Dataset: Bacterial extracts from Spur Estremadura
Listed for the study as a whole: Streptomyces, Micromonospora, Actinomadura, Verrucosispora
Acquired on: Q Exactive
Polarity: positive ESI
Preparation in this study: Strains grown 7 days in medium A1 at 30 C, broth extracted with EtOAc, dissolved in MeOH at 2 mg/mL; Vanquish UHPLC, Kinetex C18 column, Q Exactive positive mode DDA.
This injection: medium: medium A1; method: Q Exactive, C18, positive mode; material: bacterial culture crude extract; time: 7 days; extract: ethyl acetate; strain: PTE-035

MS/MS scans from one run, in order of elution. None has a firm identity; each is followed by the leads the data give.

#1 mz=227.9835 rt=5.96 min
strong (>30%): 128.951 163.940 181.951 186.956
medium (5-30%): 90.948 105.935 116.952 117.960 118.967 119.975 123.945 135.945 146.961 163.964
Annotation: Reads as inorganic or metal-containing ion.

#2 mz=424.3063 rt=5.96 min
strong (>30%): 353.247 [C24H33O2+ loss of H9NO3] 371.258 [C24H35O3+ loss of 2 H2O + NH3]
medium (5-30%): 335.237 [C24H31O+ loss of H11NO4] 424.305 [precursor]
Annotation: [M+NH4]+ of C24H38O5; best candidate, uncertain: 3-Dehydrocholic acid, CC(CCC(=O)O)C1CCC2C3C(O)CC4CC(=O)CCC4(C)C3CC(O)C12C. Likely class: Steroids and steroid derivatives.
Possible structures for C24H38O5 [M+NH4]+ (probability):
- 3-Dehydrocholic acid, CC(CCC(=O)O)C1CCC2C3C(O)CC4CC(=O)CCC4(C)C3CC(O)C12C: 0.53
- something else: 0.47

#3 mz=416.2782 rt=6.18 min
strong (>30%): 85.065 [C5H9O+] 89.060 182.081 [C9H12NO3+] 319.284 398.269 [C25H36NO3+ loss of H2O]
medium (5-30%): 95.086 [C7H11+] 133.086 151.096 [C6H15O4+] 168.066 [C8H10NO3+] 183.089 [C9H13NO3+•] 208.097 [C11H14NO3+] 219.174 [C15H23O+ loss of C10H15NO3] 305.780 332.222 [C20H30NO3+ loss of C5H8O]
Annotation: [M+H]+ of C25H37NO4; probably Piericidin-A1-CD, CC=C(C)C(O)C(C)C=C(C)C=CCC(C)=CCc1[nH]c(OC)c(OC)c(=O)c1C or a near isomer. Likely class: Prenol lipids.
Possible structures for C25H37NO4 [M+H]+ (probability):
- Piericidin-A1-CD, CC=C(C)C(O)C(C)C=C(C)C=CCC(C)=CCc1[nH]c(OC)c(OC)c(=O)c1C: 0.38
- CC=C(C)C(O)C(C)C=CC(C)=CCC(C)=CCc1[nH]c(OC)c(OC)c(=O)c1C: 0.08
- COc1[nH]c(CC=C(C)CC=CC(C)=CC(C)C=C(C)C(C)O)c(C)c(=O)c1OC: 0.06
- CC=CC(OC)C(C)C=C(C)C=CCC(C)=CCc1[nH]c(OC)c(OC)c(=O)c1C: 0.06
- something else: 0.42

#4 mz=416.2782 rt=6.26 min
strong (>30%): 85.065 [C5H9O+] 89.060 95.086 [C7H11+] 151.096 [C6H15O4+] 182.081 [C9H12NO3+] 319.285 398.269 [C25H36NO3+ loss of H2O]
medium (5-30%): 133.086 183.089 [C9H13NO3+•] 208.097 [C11H14NO3+] 224.129 [C12H18NO3+ loss of C13H20O] 305.776 332.222 [C20H30NO3+ loss of C5H8O] 416.277 [precursor]
Annotation: [M+H]+ of C25H37NO4; probably Piericidin-A1-CD, CC=C(C)C(O)C(C)C=C(C)C=CCC(C)=CCc1[nH]c(OC)c(OC)c(=O)c1C or a near isomer. Likely class: Prenol lipids.
Possible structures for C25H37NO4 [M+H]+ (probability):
- Piericidin-A1-CD, CC=C(C)C(O)C(C)C=C(C)C=CCC(C)=CCc1[nH]c(OC)c(OC)c(=O)c1C: 0.38
- CC=C(C)C(O)C(C)C=CC(C)=CCC(C)=CCc1[nH]c(OC)c(OC)c(=O)c1C: 0.08
- COc1[nH]c(CC=C(C)CC=CC(C)=CC(C)C=C(C)C(C)O)c(C)c(=O)c1OC: 0.06
- CC=CC(OC)C(C)C=C(C)C=CCC(C)=CCc1[nH]c(OC)c(OC)c(=O)c1C: 0.06
- something else: 0.42

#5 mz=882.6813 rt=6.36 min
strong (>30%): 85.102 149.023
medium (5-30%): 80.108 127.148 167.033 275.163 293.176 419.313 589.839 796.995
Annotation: Low-mass fragments fit 127.148 C9H19+, 85.102 C6H13+.

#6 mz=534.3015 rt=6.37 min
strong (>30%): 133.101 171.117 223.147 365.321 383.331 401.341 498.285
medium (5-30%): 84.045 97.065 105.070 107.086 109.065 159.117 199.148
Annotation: Formula candidates: C29H45NO6P+ (100% of fragment height); C26H49NO6PS+ (100% of fragment height). Low-mass fragments fit 171.117 C13H15+, 159.117 C12H15+, 133.101 C10H13+, 107.086 C8H11+, 105.070 C8H9+, 84.045 C4H6NO+.

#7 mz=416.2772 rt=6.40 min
strong (>30%): 85.065 [C5H9O+] 95.086 [C7H11+] 119.086 [C9H11+] 182.081 [C9H12NO3+] 398.269 [C25H36NO3+ loss of H2O]
medium (5-30%): 89.060 120.089 151.097 [C6H15O4+] 161.132 [C12H17+] 183.089 [C9H13NO3+•] 208.097 [C11H14NO3+] 224.128 [C12H18NO3+ loss of C13H20O] 319.285 332.222 [C20H30NO3+ loss of C5H8O]
Annotation: [M+H]+ of C25H37NO4; probably Piericidin-A1-CD, CC=C(C)C(O)C(C)C=C(C)C=CCC(C)=CCc1[nH]c(OC)c(OC)c(=O)c1C or a near isomer. Likely class: Prenol lipids.
Possible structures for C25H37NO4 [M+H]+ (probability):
- Piericidin-A1-CD, CC=C(C)C(O)C(C)C=C(C)C=CCC(C)=CCc1[nH]c(OC)c(OC)c(=O)c1C: 0.39
- CC=C(C)C(O)C(C)C=CC(C)=CCC(C)=CCc1[nH]c(OC)c(OC)c(=O)c1C: 0.08
- COc1[nH]c(CC=C(C)CC=CC(C)=CC(C)C=C(C)C(C)O)c(C)c(=O)c1OC: 0.06
- CC=CC(OC)C(C)C=C(C)C=CCC(C)=CCc1[nH]c(OC)c(OC)c(=O)c1C: 0.06
- something else: 0.41

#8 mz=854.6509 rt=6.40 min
strong (>30%): 85.102 [C6H13+] 149.023 [C8H5O3+]
medium (5-30%): 127.148 [C9H19+] 167.034 [C8H7O4+] 293.174 [C17H25O4+] 419.315 [C26H43O4+]
weak (<5%): 275.164 [C17H23O3+]
Annotation: Tentatively Diisononyl phthalate, CC(C)CCCCCCOC(=O)c1ccccc1C(=O)OCCCCCCC(C)C or a related isomer (C26H42O4, [2M+NH4]+). Likely class: Benzene and substituted derivatives. This ion alone may not settle the call.

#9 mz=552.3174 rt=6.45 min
strong (>30%): 97.065 [C6H9O+] 121.102 [C9H13+] 171.117 [C13H15+] 173.132 [C13H17+] 191.143 [C13H19O+] 223.148 [C17H19+] 241.159 [C17H21O+] 516.295 [C29H42NO7+ loss of 2 H2O]
medium (5-30%): 84.045 [C4H6NO+] 131.086 [C10H11+] 145.101 [C11H13+] 147.117 [C11H15+] 199.148 [C15H19+] 498.284 [C29H40NO6+ loss of 3 H2O]
Annotation: Tentative composition C29H46NO9+.

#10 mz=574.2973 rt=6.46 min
strong (>30%): 574.298 [precursor]
medium (5-30%): 446.214 [C22H33NNaO7+ loss of C7H12O2] 556.287 [C29H43NNaO8+ loss of H2O]
weak (<5%): 227.019 [C9H7O7+] 304.725 305.797 305.827 305.855 338.118 384.162 [C16H27NNaO8+ loss of C13H18O] 433.752
Annotation: Likely formula C29H45NO9 ([M+Na]+, ion C29H45NNaO9+).

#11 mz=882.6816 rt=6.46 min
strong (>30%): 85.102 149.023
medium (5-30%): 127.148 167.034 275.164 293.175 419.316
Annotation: Low-mass fragments fit 127.148 C9H19+, 85.102 C6H13+.

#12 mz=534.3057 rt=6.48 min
strong (>30%): 97.065 [C6H9O+] 107.086 [C8H11+] 121.101 [C9H13+] 131.086 [C10H11+] 133.101 [C10H13+] 145.101 [C11H13+] 147.117 [C11H15+] 171.117 [C13H15+] 173.132 [C13H17+] 191.143 [C13H19O+] 199.148 [C15H19+] 223.148 [C17H19+] 241.158 [C17H21O+]
medium (5-30%): 119.086 [C9H11+]
Annotation: Tentative composition C29H44NO8+. This scan alone may not settle the call.

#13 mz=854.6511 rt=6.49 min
strong (>30%): 85.102 [C6H13+] 149.023 [C8H5O3+]
medium (5-30%): 127.148 [C9H19+] 167.034 [C8H7O4+] 275.164 [C17H23O3+] 293.175 [C17H25O4+] 419.316 [C26H43O4+]
Annotation: Likely formula C26H42O4 ([2M+NH4]+, ion C52H88NO8+). Likely class: Benzene and substituted derivatives. This ion alone may not settle the call.

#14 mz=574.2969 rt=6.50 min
strong (>30%): 574.299 [precursor]
medium (5-30%): 446.215 556.287 [C29H43NNaO8+ loss of H2O]
weak (<5%): 265.258 370.172 384.160
Annotation: Likely formula C29H45NO9 ([M+Na]+, ion C29H45NNaO9+).

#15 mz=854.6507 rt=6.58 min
strong (>30%): 85.102 [C6H13+] 149.023 [C8H5O3+]
medium (5-30%): 127.148 [C9H19+] 167.034 [C8H7O4+] 275.162 293.175 [C17H25O4+] 419.317 [C26H43O4+]
Annotation: Likely formula C26H42O4 ([2M+NH4]+, ion C52H88NO8+). Likely class: Benzene and substituted derivatives. This ion alone may not settle the call.

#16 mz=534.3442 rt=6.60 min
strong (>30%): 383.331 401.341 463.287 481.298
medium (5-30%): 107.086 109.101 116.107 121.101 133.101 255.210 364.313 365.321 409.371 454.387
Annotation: Likely formula C27H48O7S ([M+NH4]+, ion C27H52NO7S+).

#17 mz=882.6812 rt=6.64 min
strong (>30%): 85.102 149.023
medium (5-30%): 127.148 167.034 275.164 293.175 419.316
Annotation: Low-mass fragments fit 127.148 C9H19+, 85.102 C6H13+.

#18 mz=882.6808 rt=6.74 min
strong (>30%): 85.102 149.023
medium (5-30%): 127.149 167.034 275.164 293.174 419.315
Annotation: Low-mass fragments fit 127.149 C9H19+, 85.102 C6H13+.

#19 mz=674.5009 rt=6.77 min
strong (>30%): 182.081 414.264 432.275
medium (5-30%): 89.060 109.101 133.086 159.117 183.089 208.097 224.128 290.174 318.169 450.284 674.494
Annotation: Tentative composition C33H72NO12+. This scan alone may not settle the call.

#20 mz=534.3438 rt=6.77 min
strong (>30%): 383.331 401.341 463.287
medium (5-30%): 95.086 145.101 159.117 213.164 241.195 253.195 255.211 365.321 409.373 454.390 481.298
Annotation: Likely formula C27H48O7S ([M+NH4]+, ion C27H52NO7S+).

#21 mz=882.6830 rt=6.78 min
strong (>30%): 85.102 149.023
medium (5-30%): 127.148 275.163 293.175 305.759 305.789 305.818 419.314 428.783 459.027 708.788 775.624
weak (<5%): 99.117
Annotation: Low-mass fragments fit 127.148 C9H19+, 85.102 C6H13+.

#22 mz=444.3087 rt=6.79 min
strong (>30%): 100.076 199.073 [C6H16O5P+] 299.162 [C12H28O6P+ loss of C8H19NO] 309.279 399.250 [C18H40O7P+ loss of C2H7N]
medium (5-30%): 83.086 [C6H11+] 89.060 [C4H9O2+] 97.102 [C7H13+] 98.985 [H4O4P+] 101.096 [C6H13O+] 143.011 [C2H8O5P+] 299.058 309.315 371.080
Annotation: Tentative composition C20H47NO7P+.

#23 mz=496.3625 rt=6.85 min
strong (>30%): 85.102 [C6H13+] 123.117 [C9H15+] 141.127 [C9H17O+] 149.023 [C8H5O3+]
medium (5-30%): 81.070 [C6H9+] 85.065 [C5H9O+] 95.086 [C7H11+] 127.148 [C9H19+] 159.138 [C9H19O2+] 167.034 [C8H7O4+] 293.175 [C17H25O4+]
Annotation: Tentative composition C28H50NO6+. This scan alone may not settle the call.

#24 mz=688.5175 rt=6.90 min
strong (>30%): 89.060 133.086 182.081 [C9H12NO3+] 330.207 [C20H28NO3+] 414.264 [C25H36NO4+]
medium (5-30%): 95.086 [C7H11+] 135.117 [C10H15+] 159.117 [C12H15+] 177.112 222.112 [C12H16NO3+] 236.128 [C13H18NO3+] 305.792 396.253 [C22H36O6+•] 670.500
Annotation: Likely formula C41H69NO7 ([M+H]+, ion C41H70NO7+).

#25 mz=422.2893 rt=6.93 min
strong (>30%): 85.065 [C5H9O+]
medium (5-30%): 85.102 [C6H13+] 149.023 [C8H5O3+]
weak (<5%): 86.105 113.097 [C7H13O+] 127.148 [C9H19+] 150.027
Annotation: Likely formula C24H36O5 ([M+NH4]+, ion C24H40NO5+).

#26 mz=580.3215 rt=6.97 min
strong (>30%): 237.087 [C11H13N2O4+] 265.082 [C12H13N2O5+]
medium (5-30%): 85.102 [C6H13+] 136.039 [C7H6NO2+] 164.034 [C8H6NO3+]
weak (<5%): 117.091 [C6H13O2+] 182.045 [C8H8NO4+]
Annotation: Likely formula C29H42N2O9 ([M+NH4]+, ion C29H46N3O9+). Likely class: Benzene and substituted derivatives.
Possible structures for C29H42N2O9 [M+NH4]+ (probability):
- Antimycin A15, CCCCCCC1C(=O)OC(C)C(NC(=O)c2cccc(NC=O)c2O)C(=O)OC(C)C1OC(=O)CCC(C)C: 0.06
- CCCCCCC1C(=O)OC(C)C(NC(=O)c2cccc(NC=O)c2O)C(=O)OC(C)C1OC(=O)CCCCC: 0.04
- something else: 0.90

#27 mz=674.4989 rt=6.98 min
strong (>30%): 182.081 [C9H12NO3+] 330.206 [C20H28NO3+] 414.264 [C25H36NO4+] 432.274 [C25H38NO5+]
medium (5-30%): 95.086 [C7H11+] 121.102 [C9H13+] 135.117 [C10H15+] 222.112 [C12H16NO3+] 236.128 [C13H18NO3+] 266.139 [C14H20NO4+] 290.175 [C17H24NO3+] 318.170 [C18H24NO4+] 396.255 656.482
Annotation: Likely formula C40H67NO7 ([M+H]+, ion C40H68NO7+).

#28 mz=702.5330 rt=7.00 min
strong (>30%): 89.060 133.086 182.081 [C9H12NO3+] 330.206 [C20H28NO3+] 414.264 [C25H36NO4+] 684.521 [C42H70NO6+ loss of H2O]
medium (5-30%): 87.045 [C4H7O2+] 109.102 [C8H13+] 135.117 [C10H15+] 177.112 183.089 [C9H13NO3+•] 266.139 [C14H20NO4+] 396.253 [C22H36O6+•] 503.304 [C29H43O7+ loss of C13H29N]
Annotation: Likely formula C42H71NO7 ([M+H]+, ion C42H72NO7+).

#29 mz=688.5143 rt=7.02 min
strong (>30%): 182.081 [C9H12NO3+] 330.207 [C20H28NO3+] 414.264 [C25H36NO4+]
medium (5-30%): 95.086 [C7H11+] 109.102 [C8H13+] 135.117 [C10H15+] 222.112 [C12H16NO3+] 236.127 [C13H18NO3+] 290.174 [C17H24NO3+] 318.170 [C18H24NO4+] 336.181 [C18H26NO5+] 396.253 [C22H36O6+•] 432.272 [C25H38NO5+] 670.499
Annotation: Likely formula C41H69NO7 ([M+H]+, ion C41H70NO7+).
